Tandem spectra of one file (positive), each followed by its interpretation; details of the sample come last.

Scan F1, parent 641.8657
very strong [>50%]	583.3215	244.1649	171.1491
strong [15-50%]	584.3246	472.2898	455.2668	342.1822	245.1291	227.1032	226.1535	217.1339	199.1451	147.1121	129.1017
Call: Unassigned. tR 266 s.

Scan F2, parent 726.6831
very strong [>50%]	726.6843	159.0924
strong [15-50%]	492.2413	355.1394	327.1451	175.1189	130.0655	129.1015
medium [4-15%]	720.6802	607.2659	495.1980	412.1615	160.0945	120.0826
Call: Fragments with one fitting formula: 159.0924 C10H11N2+, 130.0655 C9H8N+. Commonly read as 159.0924 (tryptophan immonium), 130.0655 (indole methylene), though other structures fit. tR 277 s.

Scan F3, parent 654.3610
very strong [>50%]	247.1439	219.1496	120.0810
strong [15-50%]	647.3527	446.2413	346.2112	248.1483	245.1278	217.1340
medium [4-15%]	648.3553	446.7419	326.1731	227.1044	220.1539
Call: Fragments with one fitting formula: 120.0810 C8H10N+. Commonly read as 120.0810 (phenylalanine immonium), though other structures fit. tR 281 s.

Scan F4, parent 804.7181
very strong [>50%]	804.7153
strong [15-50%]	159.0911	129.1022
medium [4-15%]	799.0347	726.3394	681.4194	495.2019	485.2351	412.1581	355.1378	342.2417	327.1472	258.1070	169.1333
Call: Fragments with one fitting formula: 129.1022 C6H13N2O+. tR 284 s.

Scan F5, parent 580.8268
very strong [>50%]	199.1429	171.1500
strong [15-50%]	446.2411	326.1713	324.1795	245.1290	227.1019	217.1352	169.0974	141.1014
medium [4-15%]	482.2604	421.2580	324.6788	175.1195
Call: Fragments with one fitting formula: 171.1500 C9H19N2O+, 169.0974 C8H13N2O2+. tR 262 s.

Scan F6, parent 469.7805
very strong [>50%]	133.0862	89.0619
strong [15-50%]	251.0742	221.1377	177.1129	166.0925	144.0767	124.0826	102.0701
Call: Fragments with one fitting formula: 144.0767 C5H10N3O2+, 133.0862 C6H13O3+. Commonly read as 133.0862 (polyethylene glycol unit), though other structures fit. tR 260 s.

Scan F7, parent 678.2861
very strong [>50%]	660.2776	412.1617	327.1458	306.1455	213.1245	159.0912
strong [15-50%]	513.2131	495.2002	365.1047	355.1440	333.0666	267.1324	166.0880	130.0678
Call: Mass differences fit H2O to 660.2776. tR 262 s.

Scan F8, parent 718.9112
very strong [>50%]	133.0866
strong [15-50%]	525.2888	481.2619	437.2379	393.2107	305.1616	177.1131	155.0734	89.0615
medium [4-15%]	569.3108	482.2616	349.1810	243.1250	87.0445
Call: Fragments with one fitting formula: 133.0866 C6H13O3+, 87.0445 C4H7O2+. Commonly read as 133.0866 (polyethylene glycol unit), though other structures fit. tR 270 s.

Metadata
Source given for the study: food metagenome
Mass spectrometer: maXis
Sample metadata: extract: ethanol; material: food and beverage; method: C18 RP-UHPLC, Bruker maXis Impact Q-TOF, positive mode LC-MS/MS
Dataset: Global Foodomics dataset 3500
